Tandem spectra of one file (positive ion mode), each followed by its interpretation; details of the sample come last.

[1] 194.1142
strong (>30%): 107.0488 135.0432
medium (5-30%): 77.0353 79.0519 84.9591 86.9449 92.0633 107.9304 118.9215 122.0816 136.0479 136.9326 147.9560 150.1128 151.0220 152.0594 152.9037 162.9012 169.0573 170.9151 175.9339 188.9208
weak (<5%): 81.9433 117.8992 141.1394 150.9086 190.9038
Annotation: By mass alone: 150.1128 C6H16NO3+, 122.0816 C4H12NO3+. No confident formula. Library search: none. RT = 70 s

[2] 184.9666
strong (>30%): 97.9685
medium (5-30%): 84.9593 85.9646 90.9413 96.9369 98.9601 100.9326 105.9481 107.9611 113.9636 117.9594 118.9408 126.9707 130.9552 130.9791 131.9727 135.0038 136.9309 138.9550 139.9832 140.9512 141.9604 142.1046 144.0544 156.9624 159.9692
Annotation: Likely inorganic or metal-containing ion. RT = 72 s

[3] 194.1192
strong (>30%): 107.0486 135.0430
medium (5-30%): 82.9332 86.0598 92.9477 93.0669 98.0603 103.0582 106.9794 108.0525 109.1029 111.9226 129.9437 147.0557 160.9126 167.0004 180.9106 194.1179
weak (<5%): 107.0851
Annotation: By mass alone: 98.0603 C5H8NO+, 86.0598 C4H8NO+. No confident formula. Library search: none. RT = 84 s

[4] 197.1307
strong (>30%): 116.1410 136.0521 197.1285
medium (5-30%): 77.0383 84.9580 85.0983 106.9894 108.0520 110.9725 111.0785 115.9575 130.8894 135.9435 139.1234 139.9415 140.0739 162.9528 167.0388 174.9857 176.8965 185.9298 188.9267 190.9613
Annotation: By mass alone: 139.1234 C8H15N2+, 77.0383 C6H5+. No confident formula. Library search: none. RT = 231 s

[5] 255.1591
strong (>30%): 109.1002 [C8H13+ loss of C6H10O4] 125.0978 195.1375 [C12H19O2+ loss of C2H4O2]
medium (5-30%): 83.0813 84.0819 84.9572 95.0827 107.0863 [C8H11+ loss of C6H12O4] 109.0652 [C7H9O+ loss of C7H14O3] 109.9895 111.0846 119.0884 123.0874 123.1175 [C9H15+ loss of C5H8O4] 134.1086 135.0810 [C9H11O+ loss of C5H12O3] 135.1169 [C10H15+ loss of C4H8O4] 137.0938 139.0742 145.0627 149.1158 150.8960 151.1488 [C11H19+ loss of C3H4O4] 159.0013 167.1455 175.0294 239.9412 240.9159
Annotation: Ion C14H23O4+, likely [M+H]+ of C14H22O4; structure open. RT = 280 s

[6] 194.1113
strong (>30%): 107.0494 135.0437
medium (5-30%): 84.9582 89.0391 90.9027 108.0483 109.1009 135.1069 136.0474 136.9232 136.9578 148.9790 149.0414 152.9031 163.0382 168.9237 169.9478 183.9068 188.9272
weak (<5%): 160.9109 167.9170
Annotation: No confident formula. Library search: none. RT = 364 s

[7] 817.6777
strong (>30%): 184.0736 [C5H15NO4P+]
medium (5-30%): 80.9485 94.9422 114.9641 132.9769 164.9200 185.0793 187.0863 [C11H11N2O+] 199.0348 265.2844 285.1085 330.9582 401.0973 420.8085 538.6982 561.2787 571.0047 616.9765 670.3227 675.0720 681.1460 688.6816 693.9387 738.5496 773.9620 776.1467 787.0283
weak (<5%): 198.9697
Annotation: Likely the lipid PC O-38:2 (C46H90NO7P, [M+NH4]+). RT = 377 s

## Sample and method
Mass spectrometer: maXis
Study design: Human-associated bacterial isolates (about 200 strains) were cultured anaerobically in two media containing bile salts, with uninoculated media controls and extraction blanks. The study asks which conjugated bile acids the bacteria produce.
This injection: method: polar C18 reverse phase, positive ESI, maXis Q-ToF; run type: blank
Title: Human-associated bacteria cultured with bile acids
